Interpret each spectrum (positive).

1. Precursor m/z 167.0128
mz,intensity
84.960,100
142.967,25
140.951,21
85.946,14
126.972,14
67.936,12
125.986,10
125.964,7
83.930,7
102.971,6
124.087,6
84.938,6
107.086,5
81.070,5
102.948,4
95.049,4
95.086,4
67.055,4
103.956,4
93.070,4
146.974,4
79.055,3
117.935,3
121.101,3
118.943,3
Reads as inorganic or metal-containing ion. (p = 0.80). Elutes at 2.8 min.

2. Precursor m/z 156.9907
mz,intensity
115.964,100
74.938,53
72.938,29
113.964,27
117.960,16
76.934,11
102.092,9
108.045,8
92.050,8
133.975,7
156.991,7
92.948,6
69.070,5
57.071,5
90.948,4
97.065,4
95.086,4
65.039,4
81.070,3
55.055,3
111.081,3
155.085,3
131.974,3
Reads as inorganic or metal-containing ion. (p = 0.80). Elutes at 2.8 min.

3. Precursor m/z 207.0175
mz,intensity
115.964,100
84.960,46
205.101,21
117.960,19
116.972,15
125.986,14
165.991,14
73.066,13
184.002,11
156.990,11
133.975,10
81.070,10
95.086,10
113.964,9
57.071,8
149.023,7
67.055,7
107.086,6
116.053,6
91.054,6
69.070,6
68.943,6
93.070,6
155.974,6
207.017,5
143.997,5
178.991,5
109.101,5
Reads as inorganic or metal-containing ion. This scan alone may not settle the call. (p = 0.78). Elutes at 2.9 min.

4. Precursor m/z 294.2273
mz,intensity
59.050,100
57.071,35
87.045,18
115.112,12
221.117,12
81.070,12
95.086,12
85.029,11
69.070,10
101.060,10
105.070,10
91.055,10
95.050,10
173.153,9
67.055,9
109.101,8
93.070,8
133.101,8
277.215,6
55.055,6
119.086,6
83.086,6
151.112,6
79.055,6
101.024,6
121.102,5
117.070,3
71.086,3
Likely formula C14H28O5 ([M+NH4]+, ion C14H32NO5+). (p = 0.83). Elutes at 2.8 min.
Assigned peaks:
  55.055 = C4H7+
  57.071 = C4H9+
  59.050 = C3H7O+
  67.055 = C5H7+
  69.070 = C5H9+
  79.055 = C6H7+
  81.070 = C6H9+
  83.086 = C6H11+
  85.029 = C4H5O2+
  87.045 = C4H7O2+
  91.055 = C7H7+
  93.070 = C7H9+
  95.050 = C6H7O+ loss of C8H25NO4
  95.086 = C7H11+ loss of C7H21NO5
  101.024 = C4H5O3+ loss of C10H27NO2
  101.060 = C5H9O2+ loss of C9H23NO3
  105.070 = C8H9+ loss of C6H23NO5
  109.101 = C8H13+ loss of C6H19NO5
  115.112 = C7H15O+ loss of C7H17NO4
  119.086 = C9H11+ loss of C5H21NO5
  121.102 = C9H13+ loss of C5H19NO5
  133.101 = C10H13+ loss of C4H19NO5
  151.112 = C10H15O+ loss of C4H17NO4
  173.153 = C10H21O2+ loss of C4H11NO3

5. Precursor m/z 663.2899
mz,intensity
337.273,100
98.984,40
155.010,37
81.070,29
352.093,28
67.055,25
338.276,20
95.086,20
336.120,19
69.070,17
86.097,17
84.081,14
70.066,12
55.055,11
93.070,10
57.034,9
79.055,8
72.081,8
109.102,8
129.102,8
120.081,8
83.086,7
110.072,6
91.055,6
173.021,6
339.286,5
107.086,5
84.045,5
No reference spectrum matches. No formula scored well. By mass alone: 129.102 C6H13N2O+, 120.081 C8H10N+, 110.072 C5H8N3+, 109.102 C8H13+, 107.086 C8H11+, 95.086 C7H11+, 93.070 C7H9+, 91.055 C7H7+, 86.097 C5H12N+, 84.081 C5H10N+, 83.086 C6H11+, 81.070 C6H9+, 79.055 C6H7+, 72.081 C4H10N+. Elutes at 2.9 min.

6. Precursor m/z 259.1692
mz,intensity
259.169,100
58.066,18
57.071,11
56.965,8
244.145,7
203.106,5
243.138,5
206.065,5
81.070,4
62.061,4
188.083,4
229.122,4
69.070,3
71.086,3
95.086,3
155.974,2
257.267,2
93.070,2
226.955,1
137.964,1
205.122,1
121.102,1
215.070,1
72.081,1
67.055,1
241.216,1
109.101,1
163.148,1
Tentative composition C17H23O2+. This scan alone may not settle the call. Elutes at 2.8 min.

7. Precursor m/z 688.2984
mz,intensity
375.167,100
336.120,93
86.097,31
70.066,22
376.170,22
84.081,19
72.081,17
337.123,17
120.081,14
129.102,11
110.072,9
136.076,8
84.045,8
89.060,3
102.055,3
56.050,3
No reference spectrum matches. No formula scored well. By mass alone: 136.076 C8H10NO+, 129.102 C6H13N2O+, 120.081 C8H10N+, 110.072 C5H8N3+, 86.097 C5H12N+, 84.081 C5H10N+, 84.045 C4H6NO+, 72.081 C4H10N+. Elutes at 2.9 min.

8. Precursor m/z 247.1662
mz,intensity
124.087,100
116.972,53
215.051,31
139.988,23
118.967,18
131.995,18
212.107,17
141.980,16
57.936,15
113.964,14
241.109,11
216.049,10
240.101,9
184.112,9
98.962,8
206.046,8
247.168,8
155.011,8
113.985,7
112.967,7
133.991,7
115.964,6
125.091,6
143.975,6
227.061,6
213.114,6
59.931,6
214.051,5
Tentative composition C12H19N6+. This scan alone may not settle the call. Much of the strong signal is not assigned to this ion. Elutes at 2.9 min.

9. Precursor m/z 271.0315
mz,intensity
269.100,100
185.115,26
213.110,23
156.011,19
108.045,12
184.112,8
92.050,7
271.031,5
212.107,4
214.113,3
The ion is C9H11N4O2S2+. Much of the strong signal is not assigned to this ion. Elutes at 2.9 min.

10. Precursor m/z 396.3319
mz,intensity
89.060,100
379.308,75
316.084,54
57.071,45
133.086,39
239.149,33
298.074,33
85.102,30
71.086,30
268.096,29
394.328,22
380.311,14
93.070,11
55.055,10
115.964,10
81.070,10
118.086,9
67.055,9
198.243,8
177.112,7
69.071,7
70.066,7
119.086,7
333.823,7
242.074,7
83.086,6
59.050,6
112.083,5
Tentative composition C20H46NO6+. (p = 0.60). Elutes at 2.9 min.
Assigned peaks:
  55.055 = C4H7+
  57.071 = C4H9+
  59.050 = C3H7O+
  67.055 = C5H7+
  69.071 = C5H9+
  71.086 = C5H11+
  81.070 = C6H9+
  83.086 = C6H11+
  85.102 = C6H13+
  89.060 = C4H9O2+
  93.070 = C7H9+
  119.086 = C9H11+
  133.086 = C6H13O3+
  177.112 = C8H17O4+
  239.149 = C10H23O6+ loss of C10H23N
Possible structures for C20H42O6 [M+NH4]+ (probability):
  2-[2-[2-[2-(2-decoxyethoxy)ethoxy]ethoxy]ethoxy]ethanol, CCCCCCCCCCOCCOCCOCCOCCOCCO: 29%
  CC(C)CCCCCCCOCCOCCOCCOCCOCCO: 5%
  CCCCCC(C)CCCOCCOCCOCCOCCOCCO: 4%
  CCCCCCCC(C)COCCOCCOCCOCCOCCO: 3%
  none of these: 59%

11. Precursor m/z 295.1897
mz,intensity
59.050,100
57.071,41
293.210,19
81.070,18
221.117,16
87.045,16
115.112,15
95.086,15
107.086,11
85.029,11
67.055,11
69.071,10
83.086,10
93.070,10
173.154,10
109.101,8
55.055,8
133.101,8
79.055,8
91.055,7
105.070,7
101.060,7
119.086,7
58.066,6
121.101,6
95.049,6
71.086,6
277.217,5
Tentative composition C17H27O4+. (p = 0.85). Elutes at 2.8 min.
Assigned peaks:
  55.055 = C4H7+
  57.071 = C4H9+
  59.050 = C3H7O+
  67.055 = C5H7+
  69.071 = C5H9+
  71.086 = C5H11+
  79.055 = C6H7+
  81.070 = C6H9+
  83.086 = C6H11+
  85.029 = C4H5O2+
  87.045 = C4H7O2+
  91.055 = C7H7+
  93.070 = C7H9+
  95.049 = C6H7O+
  95.086 = C7H11+
  101.060 = C5H9O2+ loss of C12H18O2
  105.070 = C8H9+ loss of C9H18O4
  107.086 = C8H11+ loss of C9H16O4
  109.101 = C8H13+ loss of C9H14O4
  115.112 = C7H15O+ loss of C10H12O3
  119.086 = C9H11+ loss of C8H16O4
  121.101 = C9H13+ loss of C8H14O4
  133.101 = C10H13+ loss of C7H14O4
  173.154 = C10H21O2+ loss of C7H6O2
  221.117 = C13H17O3+ loss of C4H10O

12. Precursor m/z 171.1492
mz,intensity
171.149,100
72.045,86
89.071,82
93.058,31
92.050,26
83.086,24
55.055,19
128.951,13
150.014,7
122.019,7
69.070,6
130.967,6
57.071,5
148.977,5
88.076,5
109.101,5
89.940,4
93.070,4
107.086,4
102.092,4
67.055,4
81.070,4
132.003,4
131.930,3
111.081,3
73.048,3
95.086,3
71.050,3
Likely formula C9H18N2O ([M+H]+, ion C9H19N2O+). (p = 0.75). Elutes at 2.9 min.
Assigned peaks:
  55.055 = C4H7+ loss of C5H12N2O
  57.071 = C4H9+ loss of C5H10N2O
  67.055 = C5H7+ loss of C4H12N2O
  69.070 = C5H9+ loss of C4H10N2O
  72.045 = C3H6NO+ loss of C6H13N
  81.070 = C6H9+ loss of C3H10N2O
  83.086 = C6H11+ loss of C3H8N2O
  88.076 = C4H10NO+ loss of C5H9N
  89.071 = C3H9N2O+ loss of C6H10
  92.050 = C6H6N+ loss of C3H13NO
  93.058 = C6H7N+•
  93.070 = C7H9+ loss of C2H10N2O
  102.092 = C5H12NO+ loss of C4H7N
  107.086 = C8H11+ loss of CH8N2O
  109.101 = C8H13+ loss of CH6N2O
  171.149 = precursor

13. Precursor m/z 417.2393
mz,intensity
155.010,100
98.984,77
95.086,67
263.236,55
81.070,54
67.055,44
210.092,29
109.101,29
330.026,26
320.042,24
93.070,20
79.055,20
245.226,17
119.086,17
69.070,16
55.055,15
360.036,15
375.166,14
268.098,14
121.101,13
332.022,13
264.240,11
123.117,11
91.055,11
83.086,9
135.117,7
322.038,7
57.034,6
Tentative composition C21H38O6P+. (p = 0.64). Elutes at 2.9 min.
Assigned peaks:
  55.055 = C4H7+
  57.034 = C3H5O+
  67.055 = C5H7+
  69.070 = C5H9+
  79.055 = C6H7+
  81.070 = C6H9+
  83.086 = C6H11+
  91.055 = C7H7+
  93.070 = C7H9+
  95.086 = C7H11+
  98.984 = H4O4P+
  109.101 = C8H13+
  119.086 = C9H11+
  121.101 = C9H13+
  123.117 = C9H15+
  135.117 = C10H15+
  155.010 = C3H8O5P+
  245.226 = C18H29+ loss of C3H9O6P
  263.236 = C18H31O+ loss of C3H7O5P
Possible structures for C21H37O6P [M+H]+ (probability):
  CPA(18:2(9Z,12Z)/0:0), CCCCCC=CCC=CCCCCCCCC(=O)OCC1COP(=O)(O)O1: 43%
  none of these: 57%

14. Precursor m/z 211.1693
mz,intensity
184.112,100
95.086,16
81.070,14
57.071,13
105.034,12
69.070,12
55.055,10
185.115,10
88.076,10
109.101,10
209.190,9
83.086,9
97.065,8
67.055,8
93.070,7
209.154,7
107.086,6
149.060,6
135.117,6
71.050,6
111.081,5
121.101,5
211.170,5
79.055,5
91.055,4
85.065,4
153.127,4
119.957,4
Likely formula C13H22O2 ([M+H]+, ion C13H23O2+). Much of the strong signal is not assigned to this ion. Elutes at 2.9 min.

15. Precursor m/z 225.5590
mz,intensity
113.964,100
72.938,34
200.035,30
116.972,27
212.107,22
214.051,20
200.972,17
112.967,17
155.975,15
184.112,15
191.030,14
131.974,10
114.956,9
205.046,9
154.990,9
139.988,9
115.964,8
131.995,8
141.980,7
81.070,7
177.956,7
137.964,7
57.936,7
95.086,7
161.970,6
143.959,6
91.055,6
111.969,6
Reads as inorganic or metal-containing ion. (p = 0.80). Elutes at 2.8 min.

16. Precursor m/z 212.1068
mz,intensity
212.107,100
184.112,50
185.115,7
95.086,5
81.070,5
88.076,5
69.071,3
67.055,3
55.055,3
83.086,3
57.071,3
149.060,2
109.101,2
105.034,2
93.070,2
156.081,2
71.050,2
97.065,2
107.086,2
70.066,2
Likely formula C14H13NO ([M+H]+, ion C14H14NO+). (p = 0.75). Elutes at 2.8 min.
Assigned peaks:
  55.055 = C4H7+ loss of C10H7NO
  57.071 = C4H9+ loss of C10H5NO
  67.055 = C5H7+ loss of C9H7NO
  69.071 = C5H9+ loss of C9H5NO
  81.070 = C6H9+ loss of C8H5NO
  93.070 = C7H9+ loss of C7H5NO
  105.034 = C7H5O+ loss of C7H9N
  184.112 = C13H14N+ loss of CO
  212.107 = precursor

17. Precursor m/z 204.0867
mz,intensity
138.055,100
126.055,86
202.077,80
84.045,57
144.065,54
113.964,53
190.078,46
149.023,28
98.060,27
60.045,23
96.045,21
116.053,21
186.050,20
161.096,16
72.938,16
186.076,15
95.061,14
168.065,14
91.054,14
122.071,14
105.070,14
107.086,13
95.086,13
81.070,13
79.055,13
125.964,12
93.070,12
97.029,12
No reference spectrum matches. No formula scored well. Mass differences fit H2O to 186.076, 2 H2O to 168.065, C2H4O2 to 144.065. By mass alone: 144.065 C6H10NO3+, 138.055 C7H8NO2+, 126.055 C6H8NO2+, 122.071 C6H8N3+, 98.060 C5H8NO+, 97.029 C5H5O2+, 96.045 C5H6NO+, 95.061 C5H7N2+, 84.045 C4H6NO+. Elutes at 2.8 min.

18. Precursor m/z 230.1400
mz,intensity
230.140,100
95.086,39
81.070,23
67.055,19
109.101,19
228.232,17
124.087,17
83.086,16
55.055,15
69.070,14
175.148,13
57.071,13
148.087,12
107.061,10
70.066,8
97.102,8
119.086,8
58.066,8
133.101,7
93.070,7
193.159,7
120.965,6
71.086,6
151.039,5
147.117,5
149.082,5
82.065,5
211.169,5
Likely formula C12H15N5 ([M+H]+, ion C12H16N5+). Likely class: Diazines. (p = 0.80). Elutes at 3.0 min.
Assigned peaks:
  55.055 = C4H7+ loss of C8H9N5
  57.071 = C4H9+ loss of C8H7N5
  58.066 = C3H8N+ loss of C9H8N4
  67.055 = C5H7+ loss of C7H9N5
  69.070 = C5H9+ loss of C7H7N5
  70.066 = C4H8N+ loss of C8H8N4
  71.086 = C5H11+ loss of C7H5N5
  81.070 = C6H9+ loss of C6H7N5
  82.065 = C5H8N+ loss of C7H8N4
  83.086 = C6H11+ loss of C6H5N5
  93.070 = C7H9+ loss of C5H7N5
  95.086 = C7H11+ loss of C5H5N5
  97.102 = C7H13+ loss of C5H3N5
  107.061 = C6H7N2+ loss of C6H9N3
  109.101 = C8H13+ loss of C4H3N5
  119.086 = C9H11+ loss of C3H5N5
  124.087 = C6H10N3+ loss of C6H6N2
  148.087 = C8H10N3+ loss of C4H6N2
  149.082 = C7H9N4+ loss of C5H7N
  230.140 = precursor
Possible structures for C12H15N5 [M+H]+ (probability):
  Cc1cc(Nc2cc(C)nc(C)n2)nc(C)n1: 18%
  Cc1cc(C)nc(Nc2nc(C)cc(C)n2)n1: 9%
  none of these: 73%

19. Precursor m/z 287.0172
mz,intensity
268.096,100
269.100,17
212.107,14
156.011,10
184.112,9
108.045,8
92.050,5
Tentative composition C10H10ClN4O2S+. What was isolated is the M+2 isotope of that ion. Elutes at 2.8 min.

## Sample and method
Organism or sample type: Mus musculus
Instrument: Q Exactive
Preparation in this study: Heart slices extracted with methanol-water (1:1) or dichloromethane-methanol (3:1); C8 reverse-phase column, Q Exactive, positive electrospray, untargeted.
Sample metadata: method: C8 column, positive mode, Q Exactive; run type: standard
Data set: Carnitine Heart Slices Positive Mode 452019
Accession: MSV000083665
